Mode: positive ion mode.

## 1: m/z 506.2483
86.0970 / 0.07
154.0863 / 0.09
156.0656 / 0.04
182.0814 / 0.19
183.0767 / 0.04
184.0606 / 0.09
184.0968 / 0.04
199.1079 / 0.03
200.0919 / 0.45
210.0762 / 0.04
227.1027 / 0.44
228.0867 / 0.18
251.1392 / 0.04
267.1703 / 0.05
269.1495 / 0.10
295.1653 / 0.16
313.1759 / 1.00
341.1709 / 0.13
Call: Tentative composition C25H36N3O8+. Another ion of the same compound would help confirm this. Elutes at 5.6 min.
Fragment ions: 86.0970 C5H12N+; 154.0863 C8H12NO2+; 182.0814 C9H12NO3+; 183.0767 C8H11N2O3+; 184.0606 C8H10NO4+; 184.0968 C9H14NO3+; 200.0919 C9H14NO4+; 227.1027 C10H15N2O4+; 228.0867 C10H14NO5+; 251.1392 C13H19N2O3+; 267.1703 C14H23N2O3+; 269.1495 C13H21N2O4+; 295.1653 C15H23N2O4+; 313.1759 C15H25N2O5+ (C10H11NO3 lost); 341.1709 C16H25N2O6+ (C9H11NO2 lost)

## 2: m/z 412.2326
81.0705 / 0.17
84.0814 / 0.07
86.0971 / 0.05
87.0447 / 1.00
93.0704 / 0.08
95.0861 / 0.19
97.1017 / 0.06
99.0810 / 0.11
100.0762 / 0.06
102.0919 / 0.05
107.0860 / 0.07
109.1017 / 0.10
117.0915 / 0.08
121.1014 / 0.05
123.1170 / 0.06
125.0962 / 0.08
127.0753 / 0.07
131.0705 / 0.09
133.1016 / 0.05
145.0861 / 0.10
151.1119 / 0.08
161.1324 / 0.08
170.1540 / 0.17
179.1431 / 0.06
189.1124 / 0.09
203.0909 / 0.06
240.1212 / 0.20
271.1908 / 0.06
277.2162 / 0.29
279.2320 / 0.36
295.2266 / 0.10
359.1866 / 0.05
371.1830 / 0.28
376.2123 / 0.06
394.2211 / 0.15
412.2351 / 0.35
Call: Formula candidates: C21H34NO7+, score 0.86. If C21H34NO7+: fragments: 376.2123 C21H30NO5+, 359.1866 C21H27O5+, 295.2266 C18H31O3+, 279.2320 C18H31O2+, 277.2162 C18H29O2+, 271.1908 C15H27O4+, 203.0909 C9H15O5+, 189.1124 C9H17O4+, 179.1431 C12H19O+, 170.1540 C10H20NO+, 161.1324 C12H17+, 151.1119 C10H15O+, 145.0861 C7H13O3+, 133.1016 C10H13+, 131.0705 C6H11O3+, 127.0753 C7H11O2+, 125.0962 C8H13O+, 123.1170 C9H15+, 121.1014 C9H13+, 117.0915 C6H13O2+, 109.1017 C8H13+, 107.0860 C8H11+, 102.0919 C5H12NO+, 100.0762 C5H10NO+, 99.0810 C6H11O+, 97.1017 C7H13+, 95.0861 C7H11+, 93.0704 C7H9+, 87.0447 C4H7O2+, 86.0971 C5H12N+, 84.0814 C5H10N+, 81.0705 C6H9+. Elutes at 5.6 min.

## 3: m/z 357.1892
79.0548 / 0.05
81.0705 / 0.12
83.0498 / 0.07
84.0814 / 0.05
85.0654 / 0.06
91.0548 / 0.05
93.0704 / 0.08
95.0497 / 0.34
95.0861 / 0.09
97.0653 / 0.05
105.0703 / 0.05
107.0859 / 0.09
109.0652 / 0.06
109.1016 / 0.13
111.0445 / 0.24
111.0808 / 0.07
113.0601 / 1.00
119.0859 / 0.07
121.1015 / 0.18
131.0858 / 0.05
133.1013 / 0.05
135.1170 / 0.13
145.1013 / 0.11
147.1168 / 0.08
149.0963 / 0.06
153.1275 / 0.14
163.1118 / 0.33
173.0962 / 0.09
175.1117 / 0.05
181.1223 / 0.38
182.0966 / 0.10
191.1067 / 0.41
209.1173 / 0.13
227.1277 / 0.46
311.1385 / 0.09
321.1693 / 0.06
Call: Ion C18H29O7+, likely [M+H]+ of C18H28O7; structure open. Elutes at 5.6 min.
Fragment ions: 79.0548 C6H7+; 81.0705 C6H9+; 83.0498 C5H7O+; 85.0654 C5H9O+; 91.0548 C7H7+; 93.0704 C7H9+; 95.0497 C6H7O+; 95.0861 C7H11+; 97.0653 C6H9O+; 105.0703 C8H9+; 107.0859 C8H11+; 109.0652 C7H9O+; 109.1016 C8H13+; 111.0445 C6H7O2+; 111.0808 C7H11O+; 113.0601 C6H9O2+; 119.0859 C9H11+; 121.1015 C9H13+; 131.0858 C10H11+; 133.1013 C10H13+; 135.1170 C10H15+; 145.1013 C11H13+; 147.1168 C11H15+; 149.0963 C10H13O+; 153.1275 C10H17O+; 163.1118 C11H15O+ (C7H14O6 lost); 173.0962 C12H13O+ (C6H16O6 lost); 175.1117 C12H15O+ (C6H14O6 lost); 181.1223 C11H17O2+ (C7H12O5 lost); 191.1067 C12H15O2+ (C6H14O5 lost); 209.1173 C12H17O3+ (C6H12O4 lost); 227.1277 C12H19O4+ (C6H10O3 lost); 321.1693 C18H25O5+ (2 H2O lost)

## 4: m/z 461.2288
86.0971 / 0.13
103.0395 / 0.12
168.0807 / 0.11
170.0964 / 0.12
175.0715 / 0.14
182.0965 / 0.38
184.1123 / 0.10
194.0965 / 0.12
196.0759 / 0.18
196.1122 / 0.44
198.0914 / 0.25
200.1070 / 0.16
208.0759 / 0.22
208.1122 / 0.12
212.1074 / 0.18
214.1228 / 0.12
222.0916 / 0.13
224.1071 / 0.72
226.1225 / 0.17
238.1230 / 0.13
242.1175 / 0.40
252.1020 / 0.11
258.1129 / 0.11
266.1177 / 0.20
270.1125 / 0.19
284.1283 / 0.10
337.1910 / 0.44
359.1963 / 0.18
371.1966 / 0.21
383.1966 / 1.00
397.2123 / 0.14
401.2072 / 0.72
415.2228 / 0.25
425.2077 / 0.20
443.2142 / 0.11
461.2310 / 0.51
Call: Ion C24H33N2O7+, likely [M+H]+ of C24H32N2O7; structure open. Elutes at 5.6 min.
Fragment ions: 86.0971 C5H12N+; 103.0395 C4H7O3+; 168.0807 C12H10N+; 170.0964 C12H12N+; 175.0715 C6H11N2O4+; 182.0965 C13H12N+; 184.1123 C13H14N+; 194.0965 C14H12N+; 196.0759 C13H10NO+; 196.1122 C14H14N+; 198.0914 C13H12NO+; 200.1070 C13H14NO+; 208.0759 C14H10NO+; 208.1122 C15H14N+; 212.1074 C14H14NO+; 214.1228 C14H16NO+; 222.0916 C15H12NO+; 224.1071 C15H14NO+; 226.1225 C15H16NO+; 238.1230 C16H16NO+; 242.1175 C15H16NO2+; 252.1020 C16H14NO2+; 258.1129 C15H16NO3+; 266.1177 C17H16NO2+ (C7H17NO5 lost); 270.1125 C16H16NO3+ (C8H17NO4 lost); 284.1283 C17H18NO3+ (C7H15NO4 lost); 337.1910 C21H25N2O2+ (C3H8O5 lost); 359.1963 C20H27N2O4+ (C4H6O3 lost); 371.1966 C21H27N2O4+ (C3H6O3 lost); 383.1966 C22H27N2O4+ (C2H6O3 lost); 397.2123 C23H29N2O4+ (CH2O2 + H2O lost); 401.2072 C22H29N2O5+ (C2H4O2 lost); 415.2228 C23H31N2O5+ (CH2O2 lost); 425.2077 C24H29N2O5+ (2 H2O lost); 461.2310 precursor

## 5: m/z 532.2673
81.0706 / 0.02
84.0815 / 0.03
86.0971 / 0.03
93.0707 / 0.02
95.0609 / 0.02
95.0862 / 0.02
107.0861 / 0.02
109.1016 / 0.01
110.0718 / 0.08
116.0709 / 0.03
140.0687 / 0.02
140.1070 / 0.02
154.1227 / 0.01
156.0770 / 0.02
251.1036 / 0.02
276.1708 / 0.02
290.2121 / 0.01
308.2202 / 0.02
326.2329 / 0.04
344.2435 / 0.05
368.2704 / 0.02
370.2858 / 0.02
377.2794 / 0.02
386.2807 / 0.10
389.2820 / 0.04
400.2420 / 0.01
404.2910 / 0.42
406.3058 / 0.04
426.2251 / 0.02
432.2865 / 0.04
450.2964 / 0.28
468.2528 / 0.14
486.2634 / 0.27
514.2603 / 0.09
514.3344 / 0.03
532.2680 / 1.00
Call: Formula candidates: C24H42N3O8S+, score 0.14. Losses from the precursor: CH2O2 to 486.2634, CH2O2 + H2O to 468.2528. Low-mass fragments fit 156.0770 C6H10N3O2+, 116.0709 C5H10NO2+, 95.0862 C7H11+, 95.0609 C5H7N2+, 86.0971 C5H12N+, 84.0815 C5H10N+. Elutes at 5.6 min.

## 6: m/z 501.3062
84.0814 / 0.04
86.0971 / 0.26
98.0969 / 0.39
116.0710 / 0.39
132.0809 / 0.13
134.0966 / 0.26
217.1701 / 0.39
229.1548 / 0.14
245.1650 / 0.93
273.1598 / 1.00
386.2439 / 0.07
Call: Low-mass fragments fit 134.0966 C9H12N+, 132.0809 C9H10N+, 116.0710 C5H10NO2+, 98.0969 C6H12N+, 86.0971 C5H12N+. Elutes at 5.6 min.

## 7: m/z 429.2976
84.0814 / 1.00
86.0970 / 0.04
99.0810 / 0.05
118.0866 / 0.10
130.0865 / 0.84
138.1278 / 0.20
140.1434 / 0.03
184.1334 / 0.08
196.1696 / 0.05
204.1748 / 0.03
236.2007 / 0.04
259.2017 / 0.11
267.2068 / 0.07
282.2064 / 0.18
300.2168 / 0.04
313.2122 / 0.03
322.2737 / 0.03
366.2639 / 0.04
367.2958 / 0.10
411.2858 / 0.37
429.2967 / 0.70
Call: Formula candidates: C22H41N2O6+, score 0.78. The first would be C22H40N2O6 as [M+H]+. If C22H41N2O6+: fragments: 411.2858 C22H39N2O5+, 367.2958 C21H39N2O3+, 366.2639 C21H36NO4+, 300.2168 C16H30NO4+, 282.2064 C16H28NO3+, 267.2068 C15H27N2O2+, 259.2017 C13H27N2O3+, 196.1696 C12H22NO+, 184.1334 C10H18NO2+, 138.1278 C9H16N+, 130.0865 C6H12NO2+, 118.0866 C5H12NO2+, 99.0810 C6H11O+, 84.0814 C5H10N+. Elutes at 5.6 min.

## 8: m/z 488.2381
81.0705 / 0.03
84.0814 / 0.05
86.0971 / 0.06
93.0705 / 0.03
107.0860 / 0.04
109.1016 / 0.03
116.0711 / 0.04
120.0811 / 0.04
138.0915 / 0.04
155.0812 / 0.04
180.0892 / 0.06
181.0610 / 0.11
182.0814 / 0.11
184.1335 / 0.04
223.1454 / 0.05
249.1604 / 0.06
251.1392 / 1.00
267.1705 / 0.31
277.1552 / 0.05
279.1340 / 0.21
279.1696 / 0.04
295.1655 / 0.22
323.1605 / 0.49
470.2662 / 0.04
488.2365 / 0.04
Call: Tentative composition C25H34N3O7+. Elutes at 5.7 min.
Fragment ions: 84.0814 C5H10N+; 86.0971 C5H12N+; 181.0610 C8H9N2O3+; 182.0814 C9H12NO3+; 223.1454 C12H19N2O2+; 249.1604 C14H21N2O2+; 251.1392 C13H19N2O3+; 267.1705 C14H23N2O3+; 277.1552 C15H21N2O3+; 279.1340 C14H19N2O4+; 295.1655 C15H23N2O4+ (C10H11NO3 lost); 323.1605 C16H23N2O5+ (C9H11NO2 lost); 488.2365 precursor

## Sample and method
Organism or sample type: Mus musculus
Instrument: Q Exactive
Preparation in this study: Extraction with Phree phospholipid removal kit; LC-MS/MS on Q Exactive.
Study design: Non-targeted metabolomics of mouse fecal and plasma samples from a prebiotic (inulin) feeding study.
Material: feces
Treatment: inulin prebiotic
Extract: Phree phospholipid removal kit
Title: Plasma and Fecal Samples
Repository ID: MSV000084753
